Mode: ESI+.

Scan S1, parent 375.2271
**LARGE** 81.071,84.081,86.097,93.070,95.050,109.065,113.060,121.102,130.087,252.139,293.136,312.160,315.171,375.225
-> Small ions: 130.087 C6H12NO2+, 113.060 C6H9O2+, 109.065 C7H9O+, 95.050 C6H7O+, 93.070 C7H9+, 86.097 C5H12N+, 84.081 C5H10N+, 81.071 C6H9+. Possible markers: 86.097 (leucine or isoleucine immonium), 84.081 (lysine or pipecolate immonium). Formula candidates: C21H31N2O4+ (score 0.19, explains 83%). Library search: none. Eluted at 237 s.

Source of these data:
Species: Mus musculus
Instrument: Q Exactive
Preparation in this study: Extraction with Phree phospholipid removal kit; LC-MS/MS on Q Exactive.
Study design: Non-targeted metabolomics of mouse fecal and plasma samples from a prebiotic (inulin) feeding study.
This injection: treatment: inulin prebiotic; material: feces; extract: Phree phospholipid removal kit
Study: Plasma and Fecal Samples
